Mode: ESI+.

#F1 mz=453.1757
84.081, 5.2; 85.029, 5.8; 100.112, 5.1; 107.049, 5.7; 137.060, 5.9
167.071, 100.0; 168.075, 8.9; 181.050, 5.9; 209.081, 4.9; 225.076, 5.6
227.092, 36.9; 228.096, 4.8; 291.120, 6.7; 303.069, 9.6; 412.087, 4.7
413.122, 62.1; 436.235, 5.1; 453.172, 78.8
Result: Fragments with one fitting formula: 107.049 C7H7O+, 100.112 C6H14N+, 85.029 C4H5O2+, 84.081 C5H10N+. No confident formula. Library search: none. Elutes at 9.7 min.

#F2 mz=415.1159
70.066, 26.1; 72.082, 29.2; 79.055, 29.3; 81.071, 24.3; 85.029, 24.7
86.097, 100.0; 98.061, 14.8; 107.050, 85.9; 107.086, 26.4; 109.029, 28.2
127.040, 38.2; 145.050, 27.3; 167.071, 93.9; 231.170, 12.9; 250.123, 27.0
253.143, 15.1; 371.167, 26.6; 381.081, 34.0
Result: Fragments with one fitting formula: 127.040 C6H7O3+, 109.029 C6H5O2+, 107.086 C8H11+, 107.050 C7H7O+, 98.061 C5H8NO+, 86.097 C5H12N+, 85.029 C4H5O2+, 81.071 C6H9+, 79.055 C6H7+, 72.082 C4H10N+, 70.066 C4H8N+. Often a marker: 86.097 (leucine or isoleucine immonium), 70.066 (proline immonium); isomers are possible. No confident formula. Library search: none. Elutes at 9.7 min.

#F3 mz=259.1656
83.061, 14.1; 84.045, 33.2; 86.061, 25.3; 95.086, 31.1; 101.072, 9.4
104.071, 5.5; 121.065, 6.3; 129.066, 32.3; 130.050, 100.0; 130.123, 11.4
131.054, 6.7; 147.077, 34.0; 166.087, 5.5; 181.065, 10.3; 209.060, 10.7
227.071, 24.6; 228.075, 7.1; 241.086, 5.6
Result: Tentatively 4-methylhexanoylglutamine, CCC(C)CCC(=O)NC(CCC(N)=O)C(=O)O or a related isomer (C12H22N2O4, [M+H]+). Class: Carboxylic acids and derivatives. Elutes at 9.7 min.
Fragment ions: 83.061 C4H7N2+; 84.045 C4H6NO+; 86.061 C4H8NO+; 95.086 C7H11+; 101.072 C4H9N2O+; 104.071 C4H10NO2+; 121.065 C8H9O+; 129.066 C5H9N2O2+; 130.050 C5H8NO3+; 130.123 C7H16NO+; 147.077 C5H11N2O3+; 166.087 C9H12NO2+ loss of C3H11NO2
Candidates for C12H22N2O4 [M+H]+, with the chance of each: Gln-C7:0, CCCCCCC(=O)NC(CCC(N)=O)C(=O)O (30%); 4-methylhexanoylglutamine, CCC(C)CCC(=O)NC(CCC(N)=O)C(=O)O (14%); CC(C)CCCC(=O)NC(CCC(N)=O)C(=O)O (in silico) (4%); none of these (52%)

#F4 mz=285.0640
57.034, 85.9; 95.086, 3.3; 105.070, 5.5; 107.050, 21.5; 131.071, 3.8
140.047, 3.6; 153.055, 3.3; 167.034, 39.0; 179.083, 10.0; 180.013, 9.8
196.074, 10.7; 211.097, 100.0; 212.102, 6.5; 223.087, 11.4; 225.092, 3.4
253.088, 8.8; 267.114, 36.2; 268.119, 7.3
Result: The ion is C13H14KN2O3+. This ion alone may not settle the call. Elutes at 9.7 min.

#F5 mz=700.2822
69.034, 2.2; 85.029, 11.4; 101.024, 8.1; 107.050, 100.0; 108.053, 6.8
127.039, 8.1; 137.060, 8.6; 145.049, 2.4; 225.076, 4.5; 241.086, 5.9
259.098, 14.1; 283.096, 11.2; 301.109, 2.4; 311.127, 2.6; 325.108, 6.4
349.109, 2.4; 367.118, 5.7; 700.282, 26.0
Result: Ion formula probably C32H46NO16+. Elutes at 9.7 min.
Fragment ions: 85.029 C4H5O2+; 101.024 C4H5O3+; 107.050 C7H7O+; 127.039 C6H7O3+; 137.060 C8H9O2+; 259.098 C15H15O4+; 325.108 C19H17O5+; 700.282 C32H46NO16+ (precursor)

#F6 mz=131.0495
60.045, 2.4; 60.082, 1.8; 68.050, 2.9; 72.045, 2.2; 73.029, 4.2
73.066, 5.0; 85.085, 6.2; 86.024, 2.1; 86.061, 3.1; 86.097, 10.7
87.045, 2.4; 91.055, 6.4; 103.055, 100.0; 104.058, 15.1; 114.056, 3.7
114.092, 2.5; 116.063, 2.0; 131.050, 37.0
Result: Mass differences fit CO to 103.055. Fragments with one fitting formula: 103.055 C8H7+, 91.055 C7H7+. No confident formula. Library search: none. Elutes at 9.7 min.

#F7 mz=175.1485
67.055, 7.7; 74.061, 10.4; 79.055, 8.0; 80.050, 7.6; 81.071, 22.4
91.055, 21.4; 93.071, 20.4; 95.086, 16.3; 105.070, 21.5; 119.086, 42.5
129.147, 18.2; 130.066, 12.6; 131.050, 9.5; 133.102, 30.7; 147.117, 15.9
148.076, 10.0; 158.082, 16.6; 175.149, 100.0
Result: Mass differences fit C2H4 to 147.117, C3H6 to 133.102, C4H8 to 119.086. Fragments with one fitting formula: 147.117 C11H15+, 133.102 C10H13+, 119.086 C9H11+, 105.070 C8H9+, 95.086 C7H11+, 93.071 C7H9+, 91.055 C7H7+, 81.071 C6H9+, 79.055 C6H7+, 67.055 C5H7+. Often a marker: 91.055 (benzyl or tropylium); isomers are possible. No confident formula. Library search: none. Elutes at 9.8 min.

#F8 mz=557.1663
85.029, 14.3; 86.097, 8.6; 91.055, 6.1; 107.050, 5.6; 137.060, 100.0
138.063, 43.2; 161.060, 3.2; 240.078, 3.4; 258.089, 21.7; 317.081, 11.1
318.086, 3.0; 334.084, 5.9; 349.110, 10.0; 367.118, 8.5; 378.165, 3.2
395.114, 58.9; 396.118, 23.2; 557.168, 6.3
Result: Ion formula probably C28H29O12+. Elutes at 9.8 min.
Fragment ions: 85.029 C4H5O2+; 91.055 C7H7+; 107.050 C7H7O+; 137.060 C8H9O2+; 258.089 C15H14O4+•; 349.110 C21H17O5+; 395.114 C22H19O7+; 557.168 C28H29O12+ (precursor)

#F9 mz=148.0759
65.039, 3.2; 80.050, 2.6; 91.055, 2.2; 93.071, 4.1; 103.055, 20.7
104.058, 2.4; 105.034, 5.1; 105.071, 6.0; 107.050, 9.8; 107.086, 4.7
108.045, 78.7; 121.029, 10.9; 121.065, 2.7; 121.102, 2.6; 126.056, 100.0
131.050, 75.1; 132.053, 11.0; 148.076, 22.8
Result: The ion is C9H10NO+. Elutes at 9.8 min.
Fragment ions: 93.071 C7H9+ loss of C2HNO; 103.055 C8H7+ loss of CH3NO; 105.034 C7H5O+ loss of C2H5N; 105.071 C8H9+ loss of HNCO; 107.050 C7H7O+ loss of C2H3N; 108.045 C6H6NO+ loss of C3H4; 131.050 C9H7O+ loss of NH3; 148.076 C9H10NO+ (precursor)
Candidates for C9H11NO2 [M+H-H2O]+, with the chance of each: 2-ethoxybenzamide, CCOc1ccccc1C(N)=O (21%); none of these (79%)

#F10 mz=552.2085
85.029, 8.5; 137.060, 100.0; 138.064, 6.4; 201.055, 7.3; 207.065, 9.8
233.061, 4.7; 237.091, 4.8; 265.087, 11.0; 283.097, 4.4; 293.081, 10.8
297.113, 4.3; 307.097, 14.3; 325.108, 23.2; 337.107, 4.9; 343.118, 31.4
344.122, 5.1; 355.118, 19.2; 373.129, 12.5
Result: Tentatively Aegineoside, COc1cc(C2Oc3c(OC)cc(C=CC(=O)O)cc3C2CO)ccc1OC1OC(CO)C(O)C(O)C1O or a related isomer (C26H30O12, [M+NH4]+). Class: 2-arylbenzofuran flavonoids. Elutes at 9.8 min.
Fragment ions: 85.029 C4H5O2+; 137.060 C8H9O2+; 201.055 C12H9O3+; 207.065 C11H11O4+; 233.061 C16H9O2+; 265.087 C17H13O3+; 325.108 C19H17O5+; 343.118 C19H19O6+; 355.118 C20H19O6+

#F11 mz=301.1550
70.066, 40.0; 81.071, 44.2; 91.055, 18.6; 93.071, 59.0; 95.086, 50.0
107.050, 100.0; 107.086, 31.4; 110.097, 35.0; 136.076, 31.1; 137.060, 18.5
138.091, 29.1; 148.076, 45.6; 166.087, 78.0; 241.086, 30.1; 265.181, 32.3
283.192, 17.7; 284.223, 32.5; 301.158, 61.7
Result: Fragments with one fitting formula: 136.076 C8H10NO+, 110.097 C7H12N+, 107.086 C8H11+, 107.050 C7H7O+, 95.086 C7H11+, 93.071 C7H9+, 91.055 C7H7+, 81.071 C6H9+, 70.066 C4H8N+. Often a marker: 136.076 (tyrosine immonium), 91.055 (benzyl or tropylium), 70.066 (proline immonium); isomers are possible. Candidate ion formulas, none certain: C17H21N2O3+ 0.45. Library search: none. Elutes at 9.8 min.

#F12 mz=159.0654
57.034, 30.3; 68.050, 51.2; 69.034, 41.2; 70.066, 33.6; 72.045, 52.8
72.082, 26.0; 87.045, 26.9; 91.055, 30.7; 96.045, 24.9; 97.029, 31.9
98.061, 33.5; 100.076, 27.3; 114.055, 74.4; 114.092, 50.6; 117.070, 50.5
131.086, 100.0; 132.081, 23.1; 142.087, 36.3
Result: Fragments with one fitting formula: 114.055 C5H8NO2+, 98.061 C5H8NO+, 97.029 C5H5O2+, 96.045 C5H6NO+, 91.055 C7H7+, 87.045 C4H7O2+. Often a marker: 91.055 (benzyl or tropylium); isomers are possible. No confident formula. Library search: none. Elutes at 9.8 min.

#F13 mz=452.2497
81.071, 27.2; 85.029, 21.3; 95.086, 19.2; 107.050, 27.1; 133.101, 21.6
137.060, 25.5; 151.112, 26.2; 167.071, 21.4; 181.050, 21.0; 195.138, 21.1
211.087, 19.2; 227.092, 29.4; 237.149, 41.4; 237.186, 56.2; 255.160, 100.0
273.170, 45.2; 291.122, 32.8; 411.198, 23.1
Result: C20H38NO10+; most likely C20H34O10 as [M+NH4]+. No structure assigned. Elutes at 9.8 min.
Fragment ions: 81.071 C6H9+; 85.029 C4H5O2+; 95.086 C7H11+; 107.050 C7H7O+; 133.101 C10H13+; 137.060 C8H9O2+; 151.112 C10H15O+; 167.071 C9H11O3+; 181.050 C9H9O4+; 195.138 C12H19O2+; 227.092 C11H15O5+; 237.149 C14H21O3+; 237.186 C15H25O2+; 255.160 C14H23O4+; 273.170 C14H25O5+

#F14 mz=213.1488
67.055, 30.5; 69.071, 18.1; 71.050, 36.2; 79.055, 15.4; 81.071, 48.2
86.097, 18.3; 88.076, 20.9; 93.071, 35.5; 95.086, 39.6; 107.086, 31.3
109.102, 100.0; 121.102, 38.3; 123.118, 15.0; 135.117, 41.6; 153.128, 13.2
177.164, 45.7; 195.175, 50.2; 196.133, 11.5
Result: Mass differences fit C2H4O2 to 153.128. Fragments with one fitting formula: 135.117 C10H15+, 123.118 C9H15+, 121.102 C9H13+, 109.102 C8H13+, 107.086 C8H11+, 95.086 C7H11+, 93.071 C7H9+, 81.071 C6H9+, 79.055 C6H7+, 71.050 C4H7O+. No confident formula. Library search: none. Elutes at 9.8 min.

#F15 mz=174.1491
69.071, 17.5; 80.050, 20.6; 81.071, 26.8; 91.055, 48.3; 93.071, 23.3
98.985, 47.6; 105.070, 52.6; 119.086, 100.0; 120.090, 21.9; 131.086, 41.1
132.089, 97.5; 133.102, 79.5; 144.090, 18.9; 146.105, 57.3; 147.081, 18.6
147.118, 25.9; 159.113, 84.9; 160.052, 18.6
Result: C9H20NO2+; most likely C9H19NO2 as [M+H]+. No structure assigned. Some main peaks are unassigned, so the spectrum may be mixed. Elutes at 9.9 min.

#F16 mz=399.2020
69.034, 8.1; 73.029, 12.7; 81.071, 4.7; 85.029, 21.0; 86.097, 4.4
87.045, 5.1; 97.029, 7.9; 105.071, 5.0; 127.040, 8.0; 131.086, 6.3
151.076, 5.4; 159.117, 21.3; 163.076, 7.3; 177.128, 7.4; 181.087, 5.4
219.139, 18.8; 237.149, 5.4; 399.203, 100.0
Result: Mass differences fit C6H10O5 to 237.149, C6H12O6 to 219.139. Fragments with one fitting formula: 159.117 C12H15+, 131.086 C10H11+, 127.040 C6H7O3+, 105.071 C8H9+, 97.029 C5H5O2+, 87.045 C4H7O2+, 86.097 C5H12N+, 85.029 C4H5O2+, 81.071 C6H9+, 73.029 C3H5O2+, 69.034 C4H5O+. Often a marker: 86.097 (leucine or isoleucine immonium); isomers are possible. No confident formula. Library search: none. Elutes at 9.9 min.

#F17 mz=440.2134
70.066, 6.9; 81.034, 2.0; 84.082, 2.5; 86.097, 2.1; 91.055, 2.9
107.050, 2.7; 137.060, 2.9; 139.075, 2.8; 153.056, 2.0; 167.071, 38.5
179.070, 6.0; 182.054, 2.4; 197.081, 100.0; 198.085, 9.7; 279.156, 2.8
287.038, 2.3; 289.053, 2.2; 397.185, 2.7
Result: C18H34NO11+; most likely C18H30O11 as [M+NH4]+. No structure assigned. Elutes at 9.9 min.
Fragment ions: 167.071 C9H11O3+; 179.070 C10H11O3+; 197.081 C10H13O4+

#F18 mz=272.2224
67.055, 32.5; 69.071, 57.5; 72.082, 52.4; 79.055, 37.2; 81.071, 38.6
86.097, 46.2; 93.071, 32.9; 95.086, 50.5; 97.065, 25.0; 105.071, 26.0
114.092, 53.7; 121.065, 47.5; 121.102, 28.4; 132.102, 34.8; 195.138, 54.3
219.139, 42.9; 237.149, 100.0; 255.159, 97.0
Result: Ion formula probably C15H30NO3+. Elutes at 9.9 min.
Fragment ions: 67.055 C5H7+; 69.071 C5H9+; 79.055 C6H7+; 81.071 C6H9+; 93.071 C7H9+; 95.086 C7H11+; 97.065 C6H9O+; 105.071 C8H9+; 121.065 C8H9O+; 121.102 C9H13+; 195.138 C12H19O2+ loss of C3H11NO

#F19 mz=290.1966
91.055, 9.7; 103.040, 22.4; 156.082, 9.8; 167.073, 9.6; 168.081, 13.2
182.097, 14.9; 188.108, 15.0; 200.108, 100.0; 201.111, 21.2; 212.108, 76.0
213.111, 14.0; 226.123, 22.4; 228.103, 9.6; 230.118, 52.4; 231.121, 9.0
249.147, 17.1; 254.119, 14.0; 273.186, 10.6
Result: Fragments with one fitting formula: 103.040 C4H7O3+. No confident formula. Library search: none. Elutes at 9.9 min.

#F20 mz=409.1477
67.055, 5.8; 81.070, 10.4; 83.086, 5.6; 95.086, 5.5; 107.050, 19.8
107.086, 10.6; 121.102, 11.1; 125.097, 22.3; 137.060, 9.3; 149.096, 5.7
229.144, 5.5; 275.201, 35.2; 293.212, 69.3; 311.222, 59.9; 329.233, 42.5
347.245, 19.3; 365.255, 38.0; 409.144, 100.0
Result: The ion is C18H26NaO9+. This ion alone may not settle the call. Elutes at 9.9 min.

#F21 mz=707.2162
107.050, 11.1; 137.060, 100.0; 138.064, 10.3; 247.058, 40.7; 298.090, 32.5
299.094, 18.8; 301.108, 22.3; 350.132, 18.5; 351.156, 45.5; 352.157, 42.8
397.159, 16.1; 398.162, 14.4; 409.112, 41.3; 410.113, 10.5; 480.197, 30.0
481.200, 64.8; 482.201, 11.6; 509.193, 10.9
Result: C31H40NaO17+; most likely C31H40O17 as [M+Na]+. No structure assigned. This scan alone may not settle the call. Elutes at 9.9 min.
Fragment ions: 107.050 C7H7O+; 137.060 C8H9O2+; 247.058 C11H12NaO5+; 299.094 C17H15O5+; 301.108 C17H17O5+; 350.132 C25H18O2+•; 409.112 C17H22NaO10+

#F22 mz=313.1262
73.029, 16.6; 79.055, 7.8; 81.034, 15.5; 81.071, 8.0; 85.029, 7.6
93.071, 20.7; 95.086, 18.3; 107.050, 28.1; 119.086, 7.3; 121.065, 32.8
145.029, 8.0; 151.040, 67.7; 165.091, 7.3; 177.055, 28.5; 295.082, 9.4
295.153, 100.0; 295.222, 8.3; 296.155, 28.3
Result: Ion formula probably C13H22NaO7+. This ion alone may not settle the call. Elutes at 9.9 min.
Fragment ions: 73.029 C3H5O2+; 79.055 C6H7+; 81.034 C5H5O+; 81.071 C6H9+; 85.029 C4H5O2+; 93.071 C7H9+; 95.086 C7H11+; 107.050 C7H7O+; 119.086 C9H11+; 121.065 C8H9O+; 145.029 C9H5O2+; 151.040 C8H7O3+; 165.091 C10H13O2+; 177.055 C10H9O3+

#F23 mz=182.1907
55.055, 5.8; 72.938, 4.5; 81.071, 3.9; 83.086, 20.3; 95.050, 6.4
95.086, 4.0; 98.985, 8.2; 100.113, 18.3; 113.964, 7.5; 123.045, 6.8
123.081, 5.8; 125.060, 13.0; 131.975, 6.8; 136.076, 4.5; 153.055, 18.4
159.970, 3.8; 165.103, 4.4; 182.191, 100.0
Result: The ion is C12H24N+. Elutes at 9.9 min.

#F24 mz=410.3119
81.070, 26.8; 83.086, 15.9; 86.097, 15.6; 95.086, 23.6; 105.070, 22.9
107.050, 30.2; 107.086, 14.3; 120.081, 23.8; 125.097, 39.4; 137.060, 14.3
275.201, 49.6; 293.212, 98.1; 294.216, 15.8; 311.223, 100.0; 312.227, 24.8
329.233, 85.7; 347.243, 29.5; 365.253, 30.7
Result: Fragments with one fitting formula: 125.097 C8H13O+, 120.081 C8H10N+, 107.086 C8H11+, 107.050 C7H7O+, 105.070 C8H9+, 95.086 C7H11+, 86.097 C5H12N+, 83.086 C6H11+, 81.070 C6H9+. Often a marker: 120.081 (phenylalanine immonium), 86.097 (leucine or isoleucine immonium); isomers are possible. No confident formula. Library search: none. Elutes at 9.9 min.

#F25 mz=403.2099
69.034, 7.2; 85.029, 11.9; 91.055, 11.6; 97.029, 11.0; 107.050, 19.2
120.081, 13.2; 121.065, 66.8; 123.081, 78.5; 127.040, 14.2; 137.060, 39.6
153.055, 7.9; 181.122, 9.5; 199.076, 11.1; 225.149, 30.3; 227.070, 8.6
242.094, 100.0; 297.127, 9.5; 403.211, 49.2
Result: Fragments with one fitting formula: 127.040 C6H7O3+, 123.081 C8H11O+, 121.065 C8H9O+, 120.081 C8H10N+, 107.050 C7H7O+, 97.029 C5H5O2+, 91.055 C7H7+, 85.029 C4H5O2+, 69.034 C4H5O+. No confident formula. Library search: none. Elutes at 9.9 min.

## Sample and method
Source: Cyrtopodium glutiniferum
Mass spectrometer: Q Exactive Plus
Study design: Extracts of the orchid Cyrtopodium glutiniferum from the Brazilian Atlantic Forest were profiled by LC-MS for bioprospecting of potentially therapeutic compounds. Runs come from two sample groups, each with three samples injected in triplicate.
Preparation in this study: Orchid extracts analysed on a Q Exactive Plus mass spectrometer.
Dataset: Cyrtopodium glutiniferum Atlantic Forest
